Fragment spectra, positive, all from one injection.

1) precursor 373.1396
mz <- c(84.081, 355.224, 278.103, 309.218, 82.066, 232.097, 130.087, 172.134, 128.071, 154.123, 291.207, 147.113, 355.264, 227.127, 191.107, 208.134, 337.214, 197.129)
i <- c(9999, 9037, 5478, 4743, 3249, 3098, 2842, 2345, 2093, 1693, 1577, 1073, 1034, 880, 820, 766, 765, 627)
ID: By mass alone: 147.113 C6H15N2O2+, 84.081 C5H10N+, 82.066 C5H8N+. Often a marker: 84.081 (lysine or pipecolate immonium); isomers are possible. No formula scored well. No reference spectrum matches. Retention time: 585 s.

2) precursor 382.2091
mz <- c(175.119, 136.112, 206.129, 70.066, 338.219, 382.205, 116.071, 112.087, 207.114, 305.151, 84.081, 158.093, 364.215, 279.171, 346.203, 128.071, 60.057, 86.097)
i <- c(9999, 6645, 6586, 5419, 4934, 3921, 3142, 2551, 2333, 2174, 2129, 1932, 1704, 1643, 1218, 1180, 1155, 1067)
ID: Precursor loses CO2 to 338.219. By mass alone: 158.093 C6H12N3O2+, 136.112 C9H14N+, 116.071 C5H10NO2+, 112.087 C5H10N3+, 86.097 C5H12N+, 84.081 C5H10N+, 70.066 C4H8N+. Often a marker: 84.081 (lysine or pipecolate immonium), 70.066 (proline immonium); isomers are possible. Ranked ion formulas (unconfirmed): C17H28N5O5+ (score 0.19, explains 92%). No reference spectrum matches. Retention time: 587 s.

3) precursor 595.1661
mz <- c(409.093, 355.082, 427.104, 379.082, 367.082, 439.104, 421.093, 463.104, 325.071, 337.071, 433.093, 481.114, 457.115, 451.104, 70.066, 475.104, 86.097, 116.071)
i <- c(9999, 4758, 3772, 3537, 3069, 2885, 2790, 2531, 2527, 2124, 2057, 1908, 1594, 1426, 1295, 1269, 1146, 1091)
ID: By mass alone: 116.071 C5H10NO2+, 86.097 C5H12N+, 70.066 C4H8N+. No formula scored well. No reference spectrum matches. Retention time: 586 s.

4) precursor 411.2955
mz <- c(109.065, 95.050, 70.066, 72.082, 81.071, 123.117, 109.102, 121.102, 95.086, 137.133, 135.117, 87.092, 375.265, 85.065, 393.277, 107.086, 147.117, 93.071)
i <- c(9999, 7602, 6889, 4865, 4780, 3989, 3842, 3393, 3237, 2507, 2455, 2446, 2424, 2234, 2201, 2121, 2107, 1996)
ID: By mass alone: 147.117 C11H15+, 137.133 C10H17+, 135.117 C10H15+, 123.117 C9H15+, 121.102 C9H13+, 109.102 C8H13+, 109.065 C7H9O+, 107.086 C8H11+, 95.086 C7H11+, 95.050 C6H7O+, 93.071 C7H9+, 87.092 C4H11N2+, 85.065 C5H9O+, 81.071 C6H9+, 72.082 C4H10N+, 70.066 C4H8N+. Often a marker: 70.066 (proline immonium); isomers are possible. No formula scored well. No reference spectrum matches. Retention time: 583 s.

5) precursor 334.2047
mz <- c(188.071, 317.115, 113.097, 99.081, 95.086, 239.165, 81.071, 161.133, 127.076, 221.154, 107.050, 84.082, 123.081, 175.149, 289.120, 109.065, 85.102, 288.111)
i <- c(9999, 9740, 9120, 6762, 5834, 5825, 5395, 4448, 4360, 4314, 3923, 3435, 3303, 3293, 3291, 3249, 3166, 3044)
assignment <- c("C11H10NO2+", NA, "C7H13O+", "C6H11O+", "C7H11+", "C14H23O3+ (C5H5NO lost)", "C6H9+", "C12H17+", "C7H11O2+", "C14H21O2+", "C7H7O+", "C5H10N+", "C8H11O+", "C13H19+", NA, "C7H9O+", "C6H13+", NA)
ID: Best ion formula, uncertain: C19H28NO4+. Confidence 0.74. Retention time: 586 s.

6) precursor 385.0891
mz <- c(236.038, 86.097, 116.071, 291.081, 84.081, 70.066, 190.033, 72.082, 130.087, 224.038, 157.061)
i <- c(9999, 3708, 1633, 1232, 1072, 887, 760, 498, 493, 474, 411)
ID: By mass alone: 116.071 C5H10NO2+, 86.097 C5H12N+, 84.081 C5H10N+, 70.066 C4H8N+. Often a marker: 86.097 (leucine or isoleucine immonium); isomers are possible. Ranked ion formulas (unconfirmed): C16H21N2O5S2+ (score 0.37, explains 91%). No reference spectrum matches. Retention time: 587 s.

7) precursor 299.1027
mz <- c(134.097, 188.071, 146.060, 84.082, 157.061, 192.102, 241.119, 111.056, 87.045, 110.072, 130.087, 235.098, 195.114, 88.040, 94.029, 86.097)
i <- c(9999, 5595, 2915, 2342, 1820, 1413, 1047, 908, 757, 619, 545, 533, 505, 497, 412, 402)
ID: Best ion formula, uncertain: C16H15N2O4+. A better scan would help confirm this. Retention time: 588 s.

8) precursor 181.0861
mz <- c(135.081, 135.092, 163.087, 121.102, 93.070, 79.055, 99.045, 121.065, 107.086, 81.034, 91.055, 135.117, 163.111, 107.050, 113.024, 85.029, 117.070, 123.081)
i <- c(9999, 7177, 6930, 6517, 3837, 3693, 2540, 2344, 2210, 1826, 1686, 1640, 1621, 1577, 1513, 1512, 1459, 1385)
assignment <- c("C9H11O+ (CH2O2 lost)", NA, NA, NA, "C7H9+ (C3H4O3 lost)", "C6H7+", "C5H7O2+ (C5H6O lost)", "C8H9O+ (C2H4O2 lost)", "C8H11+ (C2H2O3 lost)", "C5H5O+", "C7H7+ (C3H6O3 lost)", NA, NA, "C7H7O+ (C3H6O2 lost)", "C5H5O3+ (C5H8 lost)", "C4H5O2+ (C6H8O lost)", "C9H9+ (CH2O2 + H2O lost)", "C8H11O+ (C2H2O2 lost)")
ID: C10H13O3+; most likely C10H12O3 as [M+H]+. No structure assigned. Confidence 0.85. Retention time: 589 s.
Chance of each structure for C10H12O3 [M+H]+: Anisyl acetate, COc1ccc(COC(C)=O)cc1 (0.15) | prop-2-enyl 3-(furan-2-yl)propanoate, C=CCOC(=O)CCc1ccco1 (0.04) | other (0.81)

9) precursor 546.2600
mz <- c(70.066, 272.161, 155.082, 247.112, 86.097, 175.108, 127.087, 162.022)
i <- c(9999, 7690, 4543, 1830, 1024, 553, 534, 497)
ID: By mass alone: 86.097 C5H12N+, 70.066 C4H8N+. Often a marker: 70.066 (proline immonium); isomers are possible. No formula scored well. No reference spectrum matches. Retention time: 586 s.

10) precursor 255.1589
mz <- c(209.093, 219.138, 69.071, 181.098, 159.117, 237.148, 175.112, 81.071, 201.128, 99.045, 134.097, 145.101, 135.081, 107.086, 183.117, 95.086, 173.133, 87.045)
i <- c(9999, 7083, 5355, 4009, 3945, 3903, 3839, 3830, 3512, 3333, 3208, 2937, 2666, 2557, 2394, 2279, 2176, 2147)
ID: Precursor loses H2O to 237.148, 2 H2O to 219.138, 3 H2O to 201.128. By mass alone: 134.097 C9H12N+, 107.086 C8H11+, 99.045 C5H7O2+, 95.086 C7H11+, 87.045 C4H7O2+, 81.071 C6H9+, 69.071 C5H9+. No formula scored well. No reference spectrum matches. Retention time: 583 s.

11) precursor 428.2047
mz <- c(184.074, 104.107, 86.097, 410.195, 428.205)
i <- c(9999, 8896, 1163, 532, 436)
assignment <- c("C5H15NO4P+", "C5H14NO+", "C5H12N+", "C17H33NO8P+ (H2O lost)", "precursor")
ID: Tentatively the lipid LPC 9:1;O2 (C17H34NO9P, [M+H]+). Confidence 0.65. Retention time: 585 s.

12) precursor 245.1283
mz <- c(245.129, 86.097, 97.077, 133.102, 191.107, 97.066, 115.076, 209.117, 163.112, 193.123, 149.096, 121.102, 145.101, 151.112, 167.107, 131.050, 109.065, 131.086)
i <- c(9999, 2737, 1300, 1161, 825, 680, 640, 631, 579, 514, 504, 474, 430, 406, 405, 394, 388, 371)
assignment <- c("precursor", "C5H12N+", "C5H9N2+", "C10H13+", "C12H15O2+ (C2H2N2 lost)", "C6H9O+", "C6H11O2+", NA, "C11H15O+ (C3H2N2O lost)", NA, "C10H13O+ (C4H4N2O lost)", "C9H13+", "C11H13+", "C10H15O+ (C4H2N2O lost)", "C10H15O2+ (C4H2N2 lost)", "C9H7O+", "C7H9O+", "C10H11+")
ID: [M+H]+ of C14H16N2O2; a weak lead is cyclo(L-Phe-D-Pro), O=C1NC(Cc2ccccc2)C(=O)N2CCCC12 or something close to it. A better scan would help confirm this. Confidence 0.55. Retention time: 582 s.
Chance of each structure for C14H16N2O2 [M+H]+: cyclo(L-Phe-D-Pro), O=C1NC(Cc2ccccc2)C(=O)N2CCCC12 (0.55) | other (0.45)

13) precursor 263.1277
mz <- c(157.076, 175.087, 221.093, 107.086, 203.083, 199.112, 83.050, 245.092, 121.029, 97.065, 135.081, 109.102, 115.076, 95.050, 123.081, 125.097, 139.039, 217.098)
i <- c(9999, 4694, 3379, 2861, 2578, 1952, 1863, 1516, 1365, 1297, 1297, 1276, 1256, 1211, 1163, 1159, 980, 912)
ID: Best ion formula, uncertain: C15H19O4+. A better scan would help confirm this. Much of the strong signal is not assigned to this ion. Retention time: 586 s.

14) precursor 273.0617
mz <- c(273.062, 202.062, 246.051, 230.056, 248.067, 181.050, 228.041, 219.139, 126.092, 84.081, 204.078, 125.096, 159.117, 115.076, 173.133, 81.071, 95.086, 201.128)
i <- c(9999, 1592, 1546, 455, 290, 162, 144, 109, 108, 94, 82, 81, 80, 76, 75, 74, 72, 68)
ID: Precursor loses HCN to 246.051, HNCO to 230.056. No formula scored well. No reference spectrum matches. Retention time: 589 s.

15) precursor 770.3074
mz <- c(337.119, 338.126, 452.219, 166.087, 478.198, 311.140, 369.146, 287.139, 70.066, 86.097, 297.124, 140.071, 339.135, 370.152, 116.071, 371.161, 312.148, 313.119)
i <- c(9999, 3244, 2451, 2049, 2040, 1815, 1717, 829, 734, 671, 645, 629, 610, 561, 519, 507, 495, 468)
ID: By mass alone: 116.071 C5H10NO2+, 86.097 C5H12N+, 70.066 C4H8N+. No formula scored well. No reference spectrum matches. Retention time: 587 s.

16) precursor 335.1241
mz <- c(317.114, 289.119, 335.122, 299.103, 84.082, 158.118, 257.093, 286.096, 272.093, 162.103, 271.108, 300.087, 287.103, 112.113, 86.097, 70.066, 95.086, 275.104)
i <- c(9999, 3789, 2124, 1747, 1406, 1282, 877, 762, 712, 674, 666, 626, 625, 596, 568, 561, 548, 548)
assignment <- c("C16H17N2O5+ (H2O lost)", "C15H17N2O4+ (CH2O2 lost)", "precursor", "C16H15N2O4+ (2 H2O lost)", "C5H10N+", NA, "C14H13N2O3+ (C2H6O3 lost)", NA, "C15H14NO4+ (CH5NO2 lost)", NA, "C15H15N2O3+ (CH2O2 + H2O lost)", "C16H14NO5+ (H2O + NH3 lost)", "C15H15N2O4+ (CH4O2 lost)", "C7H14N+", "C5H12N+", "C4H8N+", "C7H11+", "C14H15N2O4+ (C2H4O2 lost)")
ID: Best ion formula, uncertain: C16H19N2O6+. A better scan would help confirm this. Confidence 0.75. Retention time: 587 s.

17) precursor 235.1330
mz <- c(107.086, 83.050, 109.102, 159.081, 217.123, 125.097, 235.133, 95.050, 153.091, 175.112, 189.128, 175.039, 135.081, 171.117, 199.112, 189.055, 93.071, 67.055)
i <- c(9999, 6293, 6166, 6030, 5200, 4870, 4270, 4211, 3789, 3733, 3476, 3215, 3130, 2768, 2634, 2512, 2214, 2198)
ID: Precursor loses H2O to 217.123, CH2O2 to 189.128, C2H4O2 to 175.112, CH2O2 + H2O to 171.117. By mass alone: 171.117 C13H15+, 109.102 C8H13+, 107.086 C8H11+, 95.050 C6H7O+, 93.071 C7H9+, 83.050 C5H7O+, 67.055 C5H7+. No formula scored well. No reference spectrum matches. Retention time: 586 s.

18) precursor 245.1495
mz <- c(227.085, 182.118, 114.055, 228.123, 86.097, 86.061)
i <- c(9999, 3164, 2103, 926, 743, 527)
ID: Best ion formula, uncertain: C11H21N2O4+. A better scan would help confirm this. Much of the strong signal is not assigned to this ion. Retention time: 585 s.

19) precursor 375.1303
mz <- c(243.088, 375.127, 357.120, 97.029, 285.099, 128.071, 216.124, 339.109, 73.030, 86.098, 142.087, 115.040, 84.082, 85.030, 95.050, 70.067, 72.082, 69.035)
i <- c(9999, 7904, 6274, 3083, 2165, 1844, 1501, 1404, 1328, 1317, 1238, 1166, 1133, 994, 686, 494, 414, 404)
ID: Precursor loses H2O to 357.120, 2 H2O to 339.109, C5H8O4 to 243.088. Ranked ion formulas (unconfirmed): C17H19N4O6+ (score 0.75, explains 71%). Top candidate: [M+H]+ of C17H18N4O6. If C17H19N4O6+: fragments: 357.120 C17H17N4O5+, 339.109 C17H15N4O4+, 285.099 C14H13N4O3+, 142.087 C7H12NO2+, 128.071 C6H10NO2+, 115.040 C5H7O3+, 97.029 C5H5O2+, 95.050 C6H7O+. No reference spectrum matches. Retention time: 587 s.

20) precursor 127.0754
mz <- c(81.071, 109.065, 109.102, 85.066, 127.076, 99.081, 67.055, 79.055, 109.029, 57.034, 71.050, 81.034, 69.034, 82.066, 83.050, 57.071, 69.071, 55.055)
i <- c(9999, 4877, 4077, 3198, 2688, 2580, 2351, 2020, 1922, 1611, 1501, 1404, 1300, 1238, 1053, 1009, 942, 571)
assignment <- c("C6H9+ (CH2O2 lost)", "C7H9O+ (H2O lost)", NA, "C5H9O+ (C2H2O lost)", "precursor", "C6H11O+ (CO lost)", "C5H7+ (C2H4O2 lost)", "C6H7+ (CH4O2 lost)", NA, "C3H5O+ (C4H6O lost)", "C4H7O+ (C3H4O lost)", "C5H5O+ (C2H6O lost)", "C4H5O+ (C3H6O lost)", NA, "C5H7O+ (C2H4O lost)", "C4H9+ (C3H2O2 lost)", "C5H9+ (C2H2O2 lost)", "C4H7+ (C3H4O2 lost)")
ID: C7H11O2+; most likely C7H10O2 as [M+H]+. No structure assigned. Confidence 0.84. Retention time: 586 s.
Chance of each structure for C7H10O2 [M+H]+: 5-methylhex-4-ene-2,3-dione, CC(=O)C(=O)C=C(C)C (0.08) | 2-oxohept-3-enal, CCCC=CC(=O)C=O (0.06) | CC1CC(C)C(=O)C1=O (0.06) | 2-methylhex-2-enedial, CC(C=O)=CCCC=O (0.05) | other (0.75)

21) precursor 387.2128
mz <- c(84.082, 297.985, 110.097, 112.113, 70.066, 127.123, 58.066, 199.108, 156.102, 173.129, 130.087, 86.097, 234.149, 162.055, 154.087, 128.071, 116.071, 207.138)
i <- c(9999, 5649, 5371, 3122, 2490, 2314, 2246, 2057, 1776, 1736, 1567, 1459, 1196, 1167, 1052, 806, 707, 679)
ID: By mass alone: 127.123 C7H15N2+, 116.071 C5H10NO2+, 112.113 C7H14N+, 110.097 C7H12N+, 86.097 C5H12N+, 84.082 C5H10N+, 70.066 C4H8N+, 58.066 C3H8N+. Often a marker: 84.082 (lysine or pipecolate immonium), 70.066 (proline immonium); isomers are possible. No formula scored well. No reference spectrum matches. Retention time: 588 s.

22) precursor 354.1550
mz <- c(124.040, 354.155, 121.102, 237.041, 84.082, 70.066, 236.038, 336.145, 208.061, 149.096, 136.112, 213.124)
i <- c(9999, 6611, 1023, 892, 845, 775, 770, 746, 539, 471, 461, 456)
assignment <- c("C6H6NO2+", "precursor", "C9H13+", "C11H9O6+", "C5H10N+", "C4H8N+", NA, "C17H22NO6+ (H2O lost)", "C10H10NO4+", "C10H13O+", "C9H14N+", NA)
ID: C17H24NO7+; most likely C17H23NO7 as [M+H]+. No structure assigned. A better scan would help confirm this. Confidence 0.81. Retention time: 583 s.

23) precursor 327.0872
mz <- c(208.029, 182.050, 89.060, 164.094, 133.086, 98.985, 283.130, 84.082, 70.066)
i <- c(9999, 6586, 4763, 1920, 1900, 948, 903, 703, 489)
assignment <- c("C7H6N5OS+", NA, "C4H9O2+", "C7H10N5+", NA, NA, NA, "C5H10N+", "C4H8N+")
ID: [M+H]+ of C11H14N6O4S; best candidate, uncertain: CSc1nc(NC(=O)NC(C(=O)O)C(C)O)c2[nH]cnc2n1. Confidence 0.51. Retention time: 587 s.
Chance of each structure for C11H14N6O4S [M+H]+: CSc1nc(NC(=O)NC(C(=O)O)C(C)O)c2[nH]cnc2n1 (0.51) | other (0.49)

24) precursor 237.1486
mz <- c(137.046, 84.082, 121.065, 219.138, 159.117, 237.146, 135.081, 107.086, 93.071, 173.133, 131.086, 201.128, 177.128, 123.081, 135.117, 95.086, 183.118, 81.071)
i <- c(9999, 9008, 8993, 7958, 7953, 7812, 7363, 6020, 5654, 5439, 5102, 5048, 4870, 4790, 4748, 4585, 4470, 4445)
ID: Precursor loses H2O to 219.138, 2 H2O to 201.128, C2H4O2 to 177.128, CH2O2 + H2O to 173.133. By mass alone: 173.133 C13H17+, 159.117 C12H15+, 135.117 C10H15+, 131.086 C10H11+, 107.086 C8H11+, 95.086 C7H11+, 93.071 C7H9+, 84.082 C5H10N+, 81.071 C6H9+. Often a marker: 84.082 (lysine or pipecolate immonium); isomers are possible. No formula scored well. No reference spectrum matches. Retention time: 584 s.

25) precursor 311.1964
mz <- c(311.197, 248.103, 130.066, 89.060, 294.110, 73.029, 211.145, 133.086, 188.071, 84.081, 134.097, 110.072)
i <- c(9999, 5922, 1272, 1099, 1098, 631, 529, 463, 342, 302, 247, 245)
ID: By mass alone: 89.060 C4H9O2+, 84.081 C5H10N+, 73.029 C3H5O2+. Often a marker: 89.060 (polyethylene glycol unit); isomers are possible. No formula scored well. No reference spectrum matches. Retention time: 583 s.

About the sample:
Organism or sample type: Mus musculus
Mass spectrometer: Q-Exactive
Study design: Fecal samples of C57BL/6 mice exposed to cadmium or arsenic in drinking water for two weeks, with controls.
This injection: time: 2 weeks exposure; material: feces; medium: drinking water; method: nanoLC Q-Exactive positive DDA; strain: C57BL/6
Study: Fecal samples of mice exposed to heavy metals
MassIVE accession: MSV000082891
